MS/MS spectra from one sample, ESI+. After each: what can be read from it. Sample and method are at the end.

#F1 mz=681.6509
**SHORT, ≤ 15 %** 647.6365, 100.1114 [C6H14N+], 365.3584, 383.3889, 663.6406, 664.6472, 627.6199, 383.3692
**MEDIUM, 15–50 %** 646.6326, 382.3847, 364.3551 [C24H46NO+]
**TALL, > 50 %** 381.3834 [C24H49N2O+], 645.6289 [C42H81N2O2+ (2 H2O lost)]
Result: [M+H]+ of C42H84N2O4; a weak lead is CCCCCCC(O)CCCCCCCCCCC(=O)NCCCCCCNC(=O)CCCCCCCCCCC(O)CCCCCC or something close to it. Class: Fatty Acyls. Retention 9.6 min.
Ranked candidates for C42H84N2O4 [M+H]+: CCCCCCC(O)CCCCCCCCCCC(=O)NCCCCCCNC(=O)CCCCCCCCCCC(O)CCCCCC (51%); CCCCCCCCC(O)CCCCCCCCC(=O)NCCCCCCNC(=O)CCCCCCCCC(O)CCCCCCCC (4%); none of these (45%)

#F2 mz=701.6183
**SHORT, ≤ 15 %** 123.1165 [C9H15+], 155.0059, 601.5195, 339.2882 [C21H39O3+], 600.5098
**MEDIUM, 15–50 %** 603.5361, 385.3297, 184.0719 [C9H12O4+•], 665.5990 [C44H77N2O2+ (2 H2O lost)], 355.2988 [C25H39O+], 402.3524, 604.5543
**TALL, > 50 %** 384.3252 [C26H42NO+], 401.3512 [C26H45N2O+]
Result: Likely formula C44H80N2O4 ([M+H]+, ion C44H81N2O4+). Retention 9.6 min.
Ranked candidates for C44H80N2O4 [M+H]+: CCCCCCC(O)CCCCCCCCCCC(=O)NCc1cccc(CNC(=O)CCCCCCCCCCC(O)CCCCCC)c1 (16%); CCCCCCC(O)CCCCCCCCCCC(=O)NCc1ccc(CNC(=O)CCCCCCCCCCC(O)CCCCCC)cc1 (7%); none of these (77%)

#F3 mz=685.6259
**SHORT, ≤ 15 %** 667.6144 [C44H79N2O2+ (H2O lost)], 668.6188, 105.0691 [C8H9+], 404.3699, 355.2993 [C25H39O+], 145.1004 [C11H13+], 388.3387, 356.3035
**MEDIUM, 15–50 %** 387.3446, 403.3690 [C26H47N2O+], 401.3524 [C26H45N2O+], 385.3288
**TALL, > 50 %** 386.3411 [C26H44NO+], 384.3254 [C26H42NO+]
Result: Tentative composition C44H81N2O3+. Retention 11.1 min.
Ranked candidates for C44H80N2O3 [M+H]+: CCCCCCCCCCCCCCCCCC(=O)NCc1cccc(CNC(=O)CCCCCCCCCCC(O)CCCCCC)c1 (26%); none of these (74%)

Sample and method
Acquired on: maXis
This injection: method: C18 reverse phase UHPLC, maXis Impact HD, ESI positive, LC-MS/MS; run type: blank
Project: GFOP - Food - Italy - Italy plate1
